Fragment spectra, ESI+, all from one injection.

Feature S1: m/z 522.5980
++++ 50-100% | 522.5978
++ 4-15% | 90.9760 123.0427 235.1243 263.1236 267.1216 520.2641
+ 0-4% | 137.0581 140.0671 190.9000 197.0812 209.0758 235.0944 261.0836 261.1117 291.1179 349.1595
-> Tentative composition C36H76N+. A better scan would help confirm this. Eluted at 11.7 min.

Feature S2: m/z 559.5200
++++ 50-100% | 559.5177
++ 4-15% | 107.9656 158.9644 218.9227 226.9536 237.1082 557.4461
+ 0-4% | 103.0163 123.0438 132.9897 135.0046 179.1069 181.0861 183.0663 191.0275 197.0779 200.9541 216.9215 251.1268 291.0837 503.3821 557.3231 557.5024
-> Likely inorganic or metal-containing ion. A better scan would help confirm this. Eluted at 12.5 min.

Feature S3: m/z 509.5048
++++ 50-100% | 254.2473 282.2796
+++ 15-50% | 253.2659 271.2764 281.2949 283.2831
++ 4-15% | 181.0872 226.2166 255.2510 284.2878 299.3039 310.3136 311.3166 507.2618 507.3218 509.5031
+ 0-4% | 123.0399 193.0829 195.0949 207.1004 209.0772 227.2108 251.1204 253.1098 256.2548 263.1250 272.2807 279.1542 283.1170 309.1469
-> Ion formula C32H65N2O2+; adduct and structure open. A better scan would help confirm this. Eluted at 11.2 min.

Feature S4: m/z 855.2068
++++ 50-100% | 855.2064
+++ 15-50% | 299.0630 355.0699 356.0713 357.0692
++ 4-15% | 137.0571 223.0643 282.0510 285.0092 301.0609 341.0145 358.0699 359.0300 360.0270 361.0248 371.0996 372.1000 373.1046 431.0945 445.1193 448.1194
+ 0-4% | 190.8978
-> Likely siloxane background ion. A better scan would help confirm this. Eluted at 11.0 min.

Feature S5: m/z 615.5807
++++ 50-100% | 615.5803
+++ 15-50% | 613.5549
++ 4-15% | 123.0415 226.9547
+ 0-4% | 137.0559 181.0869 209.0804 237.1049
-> Ion formula C38H76N2NaO2+; adduct and structure open. Another ion of the same compound would help confirm this. Eluted at 11.8 min.

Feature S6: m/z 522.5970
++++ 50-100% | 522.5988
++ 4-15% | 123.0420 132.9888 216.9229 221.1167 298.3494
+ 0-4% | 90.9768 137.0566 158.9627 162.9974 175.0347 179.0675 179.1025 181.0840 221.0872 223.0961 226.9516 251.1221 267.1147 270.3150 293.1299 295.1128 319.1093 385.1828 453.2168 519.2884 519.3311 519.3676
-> Tentative composition C36H76N+. A better scan would help confirm this. Eluted at 12.8 min.

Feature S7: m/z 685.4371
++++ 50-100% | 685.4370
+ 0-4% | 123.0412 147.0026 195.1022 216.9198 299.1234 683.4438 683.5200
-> Ion formula C42H63NaO4P+; adduct and structure open. Another ion of the same compound would help confirm this. Eluted at 11.9 min.

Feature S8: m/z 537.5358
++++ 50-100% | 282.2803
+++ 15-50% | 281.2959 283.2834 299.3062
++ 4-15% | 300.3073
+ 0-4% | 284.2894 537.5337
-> [M+H]+ of C34H68N2O2; a weak lead is N-[2-(hexadecanoylamino)ethyl]hexadecanamide, CCCCCCCCCCCCCCCC(=O)NCCNC(=O)CCCCCCCCCCCCCCC or something close to it. Eluted at 12.0 min.
Possible structures for C34H68N2O2 [M+H]+ (probability): N-[2-(hexadecanoylamino)ethyl]hexadecanamide, CCCCCCCCCCCCCCCC(=O)NCCNC(=O)CCCCCCCCCCCCCCC 68%; other 32%
Peak assignments: 537.5337 C34H69N2O2+ (precursor); 299.3062 C18H39N2O+; 282.2803 C18H36NO+; 281.2959 C18H37N2+

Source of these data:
Organism or sample type: Homo sapiens
Acquired on: maXis
Preparation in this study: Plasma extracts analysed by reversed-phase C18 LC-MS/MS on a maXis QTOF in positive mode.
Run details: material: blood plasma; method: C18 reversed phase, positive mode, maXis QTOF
Dataset: ONR - Human-Plasma - QTOF
Accession: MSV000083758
